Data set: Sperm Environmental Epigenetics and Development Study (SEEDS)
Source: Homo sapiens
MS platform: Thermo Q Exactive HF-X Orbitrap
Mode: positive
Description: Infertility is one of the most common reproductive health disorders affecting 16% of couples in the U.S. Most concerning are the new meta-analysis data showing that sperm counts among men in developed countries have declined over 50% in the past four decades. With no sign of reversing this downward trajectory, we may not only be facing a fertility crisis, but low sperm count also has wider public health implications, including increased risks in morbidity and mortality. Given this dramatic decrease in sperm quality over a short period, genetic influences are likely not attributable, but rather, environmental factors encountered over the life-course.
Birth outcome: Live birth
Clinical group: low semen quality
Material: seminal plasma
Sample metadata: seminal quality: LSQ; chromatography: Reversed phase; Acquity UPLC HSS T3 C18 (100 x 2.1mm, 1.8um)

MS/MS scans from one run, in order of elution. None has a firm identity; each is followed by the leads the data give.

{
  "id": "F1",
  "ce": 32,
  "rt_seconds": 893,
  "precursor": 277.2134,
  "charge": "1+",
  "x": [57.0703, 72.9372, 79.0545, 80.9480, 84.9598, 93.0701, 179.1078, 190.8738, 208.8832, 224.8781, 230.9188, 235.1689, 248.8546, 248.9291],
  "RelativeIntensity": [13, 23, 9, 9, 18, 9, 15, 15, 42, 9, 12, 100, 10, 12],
  "ann": ["C4H9+", "", "C6H7+", "", "", "C7H9+", "C11H15O2+ (C7H14 lost)", "", "", "", "", "C15H23O2+ (C3H6 lost)", "", ""]
}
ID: Tentative composition C18H29O2+. The spectrum may be mixed.

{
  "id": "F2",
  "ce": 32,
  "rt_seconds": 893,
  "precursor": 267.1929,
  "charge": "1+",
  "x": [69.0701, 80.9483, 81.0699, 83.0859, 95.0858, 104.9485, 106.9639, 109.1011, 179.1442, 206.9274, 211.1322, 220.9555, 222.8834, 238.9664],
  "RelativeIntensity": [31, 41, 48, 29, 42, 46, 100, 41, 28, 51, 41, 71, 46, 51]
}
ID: Reads as inorganic or metal-containing ion. The spectrum may be mixed.

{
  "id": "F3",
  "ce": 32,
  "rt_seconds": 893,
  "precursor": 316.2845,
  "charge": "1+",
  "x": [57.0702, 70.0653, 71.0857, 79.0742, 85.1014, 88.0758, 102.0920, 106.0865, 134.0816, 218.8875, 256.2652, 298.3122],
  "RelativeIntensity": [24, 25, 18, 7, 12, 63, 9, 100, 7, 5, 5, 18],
  "ann": ["C4H9+", "C4H8N+", "C5H11+", "", "C6H13+", "C4H10NO+", "C5H12NO+", "C4H12NO2+", "C5H12NO3+", "", "", ""]
}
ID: C18H38NO3+; most likely C18H37NO3 as [M+H]+. No structure assigned. The spectrum may be mixed.
Candidates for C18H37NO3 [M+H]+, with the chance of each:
0.25 N,N-bis(2-hydroxyethyl)tetradecanamide, CCCCCCCCCCCCCC(=O)N(CCO)CCO
0.75 something else

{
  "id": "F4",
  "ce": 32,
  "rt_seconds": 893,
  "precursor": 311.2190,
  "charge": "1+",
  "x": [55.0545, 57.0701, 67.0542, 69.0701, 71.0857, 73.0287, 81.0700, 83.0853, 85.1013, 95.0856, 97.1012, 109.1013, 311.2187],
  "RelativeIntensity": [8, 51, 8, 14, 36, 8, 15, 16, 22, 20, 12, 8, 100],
  "ann": ["C4H7+", "C4H9+", "C5H7+", "C5H9+", "C5H11+", "C3H5O2+", "C6H9+", "C6H11+", "C6H13+", "C7H11+", "C7H13+", "C8H13+", "precursor"]
}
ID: Tentative composition C16H32NaO4+. Likely class: Glycerolipids. The spectrum may be mixed.

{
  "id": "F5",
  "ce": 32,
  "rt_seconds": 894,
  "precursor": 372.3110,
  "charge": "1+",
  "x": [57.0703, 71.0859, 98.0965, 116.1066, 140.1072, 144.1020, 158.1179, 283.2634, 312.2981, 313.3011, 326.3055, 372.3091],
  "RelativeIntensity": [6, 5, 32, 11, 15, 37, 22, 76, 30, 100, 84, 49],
  "ann": ["C4H9+", "C5H11+", "C6H12N+", "C6H14NO+", "C8H14NO+", "C7H14NO2+", "C8H16NO2+", "C18H35O2+ (C3H7NO2 lost)", "", "", "C20H40NO2+ (CH2O2 lost)", "precursor"]
}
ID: The ion is C21H42NO4+. Likely class: Carboxylic acids and derivatives. The spectrum may be mixed.

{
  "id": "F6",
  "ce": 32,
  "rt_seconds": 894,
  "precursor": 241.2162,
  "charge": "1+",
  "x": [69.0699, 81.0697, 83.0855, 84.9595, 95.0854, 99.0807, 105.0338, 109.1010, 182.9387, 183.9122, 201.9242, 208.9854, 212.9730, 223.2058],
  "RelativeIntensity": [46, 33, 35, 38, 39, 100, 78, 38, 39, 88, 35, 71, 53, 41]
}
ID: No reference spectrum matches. No confident formula. Precursor loses H2O to 223.2058. Low-mass fragments fit 109.1010 C8H13+, 99.0807 C6H11O+, 95.0854 C7H11+, 83.0855 C6H11+, 81.0697 C6H9+, 69.0699 C5H9+. The spectrum may be mixed.

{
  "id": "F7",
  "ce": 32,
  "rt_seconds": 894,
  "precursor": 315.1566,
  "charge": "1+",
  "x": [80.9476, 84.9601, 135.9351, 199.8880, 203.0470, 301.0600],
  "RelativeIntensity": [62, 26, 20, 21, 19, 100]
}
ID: Tentative composition C17H24NaO4+. Another ion of the same compound would help confirm this. The spectrum may be mixed.

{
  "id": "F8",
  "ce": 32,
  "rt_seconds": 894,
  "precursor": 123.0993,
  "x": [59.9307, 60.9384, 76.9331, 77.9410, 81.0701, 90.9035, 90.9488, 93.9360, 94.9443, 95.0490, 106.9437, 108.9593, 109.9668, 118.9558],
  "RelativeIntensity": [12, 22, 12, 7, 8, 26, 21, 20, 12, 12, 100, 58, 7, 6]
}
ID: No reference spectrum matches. No confident formula. The spectrum may be mixed.
